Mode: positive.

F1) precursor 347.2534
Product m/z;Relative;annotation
84.081;70;
86.060;151;C4H8NO+
104.070;99;
112.075;85;
118.050;398;C4H8NO3+
118.086;578;C5H12NO2+
120.081;105;
132.065;89;
140.143;718;C9H18N+
145.049;63;
154.159;2091;C10H20N+
168.138;316;C10H18NO+
171.185;72;
197.164;2180;C11H21N2O+
242.211;93;
253.190;130;C14H25N2O2+ loss of C3H10O3
259.201;2868;C13H27N2O3+ loss of C4H8O2
259.235;137;
285.216;573;C15H29N2O3+ loss of C2H6O2
329.243;74;
347.253;9999;C17H35N2O5+ precursor
Interpretation: C17H35N2O5+; most likely C17H34N2O5 as [M+H]+. No structure assigned. This scan alone may not settle the call. Retention 2.2 min.

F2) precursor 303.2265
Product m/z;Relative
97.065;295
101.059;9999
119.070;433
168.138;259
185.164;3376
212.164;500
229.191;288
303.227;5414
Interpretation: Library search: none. Candidate ion formulas, none certain: C15H31N2O4+ (92% of fragment height). The first would be C15H30N2O4 as [M+H]+. Under C15H31N2O4+: fragments: 212.164 C12H22NO2+, 185.164 C10H21N2O+, 119.070 C5H11O3+, 101.059 C5H9O2+. Retention 2.6 min.

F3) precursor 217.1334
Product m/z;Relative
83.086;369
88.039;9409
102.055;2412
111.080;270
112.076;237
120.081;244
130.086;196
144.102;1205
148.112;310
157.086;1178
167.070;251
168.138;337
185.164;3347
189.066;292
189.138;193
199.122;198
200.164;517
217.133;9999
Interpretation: Ion formula probably C13H17N2O+. This scan alone may not settle the call. Retention 2.0 min.

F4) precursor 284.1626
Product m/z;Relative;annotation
86.096;553;C5H12N+
91.054;9999;C7H7+
148.075;2380;C9H10NO+
164.070;493;C9H10NO2+
165.078;330;
170.060;290;
171.149;769;
185.165;206;
192.101;2844;C11H14NO2+ loss of C7H8
193.109;2347;C11H15NO2+•
199.144;298;
211.135;240;
238.122;246;
284.164;1550;C18H22NO2+ precursor
Interpretation: Tentatively 3-(dibenzylamino)-2-methylpropanoic acid, CC(CN(Cc1ccccc1)Cc1ccccc1)C(=O)O (C18H21NO2, [M+H]+). This scan alone may not settle the call. Retention 2.7 min.
Ranked candidates for C18H21NO2 [M+H]+: 3-(dibenzylamino)-2-methylpropanoic acid, CC(CN(Cc1ccccc1)Cc1ccccc1)C(=O)O (52%); something else (48%)

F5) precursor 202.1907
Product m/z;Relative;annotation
98.096;271;
102.091;256;
112.076;311;
112.112;239;
142.159;3166;C9H20N+ loss of CH4N2O
159.185;2143;C9H23N2+ loss of HNCO
168.138;779;
185.092;236;
185.164;9999;C10H21N2O+ loss of NH3
202.192;3249;C10H24N3O+ precursor
Interpretation: Tentatively 9-aminononylurea, NCCCCCCCCCNC(N)=O (C10H23N3O, [M+H]+). Likely class: Carboximidic acids and derivatives. Retention 1.1 min.
Ranked candidates for C10H23N3O [M+H]+: 9-aminononylurea, NCCCCCCCCCNC(N)=O (61%); CC(CN)CC(C)(C)CCNC(N)=O (in silico) (3%); something else (36%)

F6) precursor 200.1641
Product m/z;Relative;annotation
97.101;233;
123.080;188;
140.107;164;
140.143;7704;C9H18N+ loss of C2H4O2
154.122;382;C9H16NO+ loss of C2H6O
182.117;451;
200.164;9999;C11H22NO2+ precursor
Interpretation: C11H22NO2+; most likely C11H21NO2 as [M+H]+. No structure assigned. Retention 2.0 min.
Ranked candidates for C11H21NO2 [M+H]+: 3-(oct-2-enylamino)propanoic acid, CCCCCC=CCNCCC(=O)O (17%); something else (83%)

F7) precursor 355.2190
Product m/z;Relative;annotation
84.081;2185;C5H10N+
86.060;3298;C4H8NO+
86.096;9999;C5H12N+
109.101;2839;C8H13+
110.071;1415;
115.086;3733;C5H11N2O+
116.070;8915;C5H10NO2+
120.081;1417;C8H10N+
127.086;1550;C6H11N2O+
129.102;7216;C6H13N2O+
140.070;1128;C7H10NO2+
143.070;1599;C7H11O3+
144.073;792;
155.107;1759;C9H15O2+
173.092;4028;C7H13N2O3+
194.117;1588;C11H16NO2+
212.127;745;
222.112;1654;
240.123;2195;
253.118;2341;
337.177;1643;
355.219;8974;C16H32N2NaO5+ precursor
Interpretation: C16H32N2NaO5+; most likely C16H32N2O5 as [M+Na]+. No structure assigned. Likely class: Carboxylic acids and derivatives. Another ion of the same compound would help confirm this. Retention 2.1 min.

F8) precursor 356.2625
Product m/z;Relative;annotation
81.070;1016;C6H9+
84.081;8384;
86.096;2281;
87.080;2353;C5H11O+
89.060;5483;C4H9O2+
98.096;1115;
103.075;9999;C5H11O2+
113.059;4066;C6H9O2+
114.063;1361;
115.064;726;
120.081;709;
123.117;3399;C9H15+
131.106;3648;C7H15O2+
133.086;1464;C6H13O3+
147.101;3648;C7H15O3+
168.138;1193;C10H18NO+
175.132;1830;C9H19O3+
185.165;977;
199.087;1255;
297.190;908;C13H29O7+ loss of C3H9N
329.231;1356;
339.236;1508;C16H35O7+ loss of NH3
Interpretation: Ion formula probably C16H38NO7+. This spectrum alone may not be enough to confirm it. Retention 3.0 min.

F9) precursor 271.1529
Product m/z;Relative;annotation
84.081;325;
89.060;3899;C4H9O2+
91.054;663;C7H7+
93.070;1990;C7H9+
95.049;230;
103.054;330;
119.049;246;
121.064;9999;C8H9O+
133.085;1379;C6H13O3+
139.075;316;
147.080;497;C10H11O+
165.091;2832;C10H13O2+
195.137;212;
209.117;432;C12H17O3+ loss of C2H6O2
254.174;319;
271.151;684;C14H23O5+ precursor
Interpretation: [M+H]+ of C14H22O5; a weak lead is 2-[2-[2-(2-phenoxyethoxy)ethoxy]ethoxy]ethanol, OCCOCCOCCOCCOc1ccccc1 or something close to it. Likely class: Phenol ethers. Retention 2.9 min.
Ranked candidates for C14H22O5 [M+H]+: 2-[2-[2-(2-phenoxyethoxy)ethoxy]ethoxy]ethanol, OCCOCCOCCOCCOc1ccccc1 (45%); something else (55%)

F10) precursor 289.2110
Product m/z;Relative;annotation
87.044;9999;C4H7O2+
105.054;580;C4H9O3+
108.044;303;
142.159;271;
158.006;715;
168.138;282;
185.164;3693;C10H21N2O+
203.175;325;
212.164;475;C12H22NO2+ loss of C2H7NO2
229.191;307;
289.211;6664;C14H29N2O4+ precursor
Interpretation: C14H29N2O4+; most likely C14H28N2O4 as [M+H]+. No structure assigned. Likely class: Carboxylic acids and derivatives. Retention 2.3 min.
Ranked candidates for C14H28N2O4 [M+H]+: CC(=O)OCCOC(=O)NCCCCCCCCCN (in silico) (16%); something else (84%)

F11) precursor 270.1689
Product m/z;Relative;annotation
84.081;328;
86.096;881;C5H12N+
88.076;286;
109.101;266;
112.076;301;
114.055;1695;C5H8NO2+
115.086;523;
129.102;2685;
140.070;341;
165.089;254;
181.097;341;
186.087;227;
224.164;4755;C13H22NO2+ loss of CH2O2
234.148;217;
252.158;9999;C14H22NO3+ loss of H2O
270.169;5205;C14H24NO4+ precursor
Interpretation: Likely CC1(C(=O)O)CCC(C(=O)N2CCOCC2)C1(C)C (C14H23NO4, [M+H]+). Retention 2.1 min.
Ranked candidates for C14H23NO4 [M+H]+: CC1(C(=O)O)CCC(C(=O)N2CCOCC2)C1(C)C (80%); something else (20%)

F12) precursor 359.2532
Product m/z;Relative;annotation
86.096;1086;C5H12N+
88.039;698;C3H6NO2+
89.060;1444;
107.085;2136;C8H11+
113.059;9999;C6H9O2+
121.101;897;C9H13+
133.086;932;
135.080;3303;C9H11O+
142.159;742;C9H20N+
149.096;925;C10H13O+
179.106;1778;C11H15O2+
185.164;4792;C10H21N2O+
207.137;709;
212.164;1797;C12H22NO2+
225.112;4336;
229.190;767;C12H25N2O2+
253.106;4499;
285.168;1257;C15H25O5+ loss of C3H10N2
297.216;635;C16H29N2O3+ loss of C2H6O2
313.163;959;
341.243;810;C18H33N2O4+ loss of H2O
359.253;7319;C18H35N2O5+ precursor
Interpretation: C18H35N2O5+; most likely C18H34N2O5 as [M+H]+. No structure assigned. This scan alone may not settle the call. Retention 2.9 min.

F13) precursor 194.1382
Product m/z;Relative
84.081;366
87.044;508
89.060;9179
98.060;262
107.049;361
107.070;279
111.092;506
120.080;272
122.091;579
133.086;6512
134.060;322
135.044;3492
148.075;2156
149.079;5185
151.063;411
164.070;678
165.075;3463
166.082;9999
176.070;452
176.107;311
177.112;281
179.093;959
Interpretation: Ion formula probably C8H20NO4+. Retention 1.7 min.

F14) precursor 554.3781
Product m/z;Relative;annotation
86.060;222;
86.096;1295;C5H12N+
113.059;6288;C6H9O2+
120.080;1280;C8H10N+
169.133;620;C9H17N2O+
185.165;2337;C10H21N2O+
197.128;646;C10H17N2O2+
315.227;9999;C16H31N2O4+
328.221;521;C16H30N3O4+
Interpretation: Ion formula probably C29H52N3O7+. Retention 2.8 min.

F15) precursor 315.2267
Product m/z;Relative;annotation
89.060;3459;
91.054;533;C7H7+
93.070;1988;C7H9+
109.101;440;C8H13+
113.059;9999;C6H9O2+
121.064;7958;C8H9O+
131.070;461;C6H11O3+
132.102;492;C6H14NO2+
133.085;1468;
142.159;367;
147.080;456;C10H11O+
165.091;1982;C10H13O2+
168.138;365;
185.164;2937;C10H21N2O+
209.117;430;
212.164;437;C12H22NO2+
214.143;341;
229.190;374;
251.146;440;
253.190;4428;C14H25N2O2+ loss of C2H6O2
297.187;638;
315.228;4875;C16H31N2O4+ precursor
Interpretation: C16H31N2O4+; most likely C16H30N2O4 as [M+H]+. No structure assigned. This scan alone may not settle the call. Retention 3.0 min.

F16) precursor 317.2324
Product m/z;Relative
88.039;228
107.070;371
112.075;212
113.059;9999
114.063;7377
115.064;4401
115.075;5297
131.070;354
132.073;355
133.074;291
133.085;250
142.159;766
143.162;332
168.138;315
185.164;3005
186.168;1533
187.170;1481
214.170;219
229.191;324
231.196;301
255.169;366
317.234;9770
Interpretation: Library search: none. Formula: undetermined. Low-mass fragments fit 142.159 C9H20N+, 115.075 C6H11O2+, 113.059 C6H9O2+. Retention 2.8 min.

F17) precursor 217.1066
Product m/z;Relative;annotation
111.044;277;
113.059;9999;C6H9O2+
155.070;361;
173.081;266;
189.102;255;
Interpretation: Tentatively Lactone G (AA-DEG), O=C1CCCCC(=O)OCCOCCO1 (C10H16O5, [M+H]+). This scan alone may not settle the call. Retention 2.4 min.
Ranked candidates for C10H16O5 [M+H]+: Lactone G (AA-DEG), O=C1CCCCC(=O)OCCOCCO1 (53%); something else (47%)

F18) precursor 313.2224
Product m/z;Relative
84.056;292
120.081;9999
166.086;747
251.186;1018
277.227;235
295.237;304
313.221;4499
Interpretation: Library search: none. Candidate ion formulas, none certain: C15H29N4O3+ (80% of fragment height). The first would be C15H28N4O3 as [M+H]+. Under C15H29N4O3+: fragments: 251.186 C13H23N4O+, 166.086 C9H12NO2+, 120.081 C8H10N+. Retention 2.2 min.

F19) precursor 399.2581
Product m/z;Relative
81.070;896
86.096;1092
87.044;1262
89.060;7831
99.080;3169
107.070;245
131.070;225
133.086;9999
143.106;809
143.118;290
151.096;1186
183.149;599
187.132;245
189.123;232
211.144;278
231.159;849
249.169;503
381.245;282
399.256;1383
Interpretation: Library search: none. Candidate ion formulas, none certain: C19H35N4O5+ (97% of fragment height). Low-mass fragments fit 151.096 C6H15O4+, 143.106 C8H15O2+, 133.086 C6H13O3+, 99.080 C6H11O+, 89.060 C4H9O2+, 87.044 C4H7O2+, 86.096 C5H12N+, 81.070 C6H9+. Retention 2.4 min.

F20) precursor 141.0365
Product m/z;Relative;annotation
78.046;660;C6H6+•
79.054;436;C6H7+ loss of CH2OS
81.070;75;
94.041;134;
95.049;51;
95.085;104;
111.044;185;
123.026;64;
124.034;2262;C7H8S+•
125.005;113;C6H5OS+ loss of CH4
126.013;1550;C6H6OS+•
141.036;9999;C7H9OS+ precursor
Interpretation: C7H9OS+; most likely C7H8OS as [M+H]+. No structure assigned. Retention 1.5 min.
Ranked candidates for C7H8OS [M+H]+: Methyl phenyl sulfoxide, C[S+]([O-])c1ccccc1 (45%); something else (55%)

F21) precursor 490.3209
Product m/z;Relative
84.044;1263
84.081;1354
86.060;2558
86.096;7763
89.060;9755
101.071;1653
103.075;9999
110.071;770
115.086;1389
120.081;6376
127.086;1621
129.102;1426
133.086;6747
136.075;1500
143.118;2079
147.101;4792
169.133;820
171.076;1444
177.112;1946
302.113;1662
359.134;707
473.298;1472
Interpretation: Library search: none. Candidate ion formulas, none certain: C22H44N5O7+ (93% of fragment height). Low-mass fragments fit 171.076 C7H11N2O3+, 169.133 C9H17N2O+, 147.101 C7H15O3+, 143.118 C7H15N2O+, 136.075 C8H10NO+, 133.086 C6H13O3+, 129.102 C6H13N2O+, 127.086 C6H11N2O+, 120.081 C8H10N+, 115.086 C5H11N2O+, 110.071 C5H8N3+, 103.075 C5H11O2+, 101.071 C4H9N2O+, 89.060 C4H9O2+, 86.096 C5H12N+, 86.060 C4H8NO+, 84.081 C5H10N+, 84.044 C4H6NO+. Retention 2.4 min.

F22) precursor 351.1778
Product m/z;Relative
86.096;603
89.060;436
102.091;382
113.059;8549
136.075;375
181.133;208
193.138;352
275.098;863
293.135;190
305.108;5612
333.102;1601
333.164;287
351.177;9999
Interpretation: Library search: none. Formula: undetermined. Low-mass fragments fit 113.059 C6H9O2+, 89.060 C4H9O2+, 86.096 C5H12N+. Retention 2.7 min.

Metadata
Organism: Homo sapiens
Instrument: Q Exactive
Sample: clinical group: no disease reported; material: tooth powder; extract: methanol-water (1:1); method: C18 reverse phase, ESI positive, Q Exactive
Study: phase2 1000 teeth
